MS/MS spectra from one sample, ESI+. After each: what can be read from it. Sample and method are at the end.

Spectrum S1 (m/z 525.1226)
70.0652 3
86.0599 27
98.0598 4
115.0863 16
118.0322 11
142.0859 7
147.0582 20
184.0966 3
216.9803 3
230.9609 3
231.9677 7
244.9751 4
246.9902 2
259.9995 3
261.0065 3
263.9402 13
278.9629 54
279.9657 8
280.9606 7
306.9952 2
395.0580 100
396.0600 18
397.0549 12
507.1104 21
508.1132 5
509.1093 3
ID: Neutral losses: H2O to 507.1104. Low-mass fragments fit 142.0859 C7H12NO2+, 115.0863 C5H11N2O+, 86.0599 C4H8NO+. Formula: undetermined. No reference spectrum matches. It comes off at 7.4 min.

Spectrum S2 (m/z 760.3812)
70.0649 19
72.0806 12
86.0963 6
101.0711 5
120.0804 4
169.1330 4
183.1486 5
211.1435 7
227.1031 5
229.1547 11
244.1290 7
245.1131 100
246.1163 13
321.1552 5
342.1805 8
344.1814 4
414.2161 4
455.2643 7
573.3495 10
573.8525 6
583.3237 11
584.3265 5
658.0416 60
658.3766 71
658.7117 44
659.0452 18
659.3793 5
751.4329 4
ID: Low-mass fragments fit 86.0963 C5H12N+, 72.0806 C4H10N+, 70.0649 C4H8N+. Formula: undetermined. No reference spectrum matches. It comes off at 7.4 min.

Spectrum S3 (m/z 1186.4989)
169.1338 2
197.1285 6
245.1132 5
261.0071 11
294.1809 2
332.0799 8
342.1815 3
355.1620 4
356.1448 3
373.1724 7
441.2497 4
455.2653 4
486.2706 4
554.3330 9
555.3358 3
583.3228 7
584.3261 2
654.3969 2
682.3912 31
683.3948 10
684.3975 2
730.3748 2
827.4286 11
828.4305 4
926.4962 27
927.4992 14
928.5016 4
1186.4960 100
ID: Low-mass fragments fit 169.1338 C9H17N2O+. Formula: undetermined. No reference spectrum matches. It comes off at 7.6 min.

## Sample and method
Source: Burkholderia
Mass spectrometer: impact
Preparation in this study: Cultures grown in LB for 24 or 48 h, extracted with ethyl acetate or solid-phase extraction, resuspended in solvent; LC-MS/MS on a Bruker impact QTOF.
Extract: solid-phase extraction
Genotype: hmgA variant
Medium: LB
Strain: Burkholderia cenocepacia K56-2
Project: Burkholderia trimethoprim LB
Tags: Burkholderia, Trimethoprim
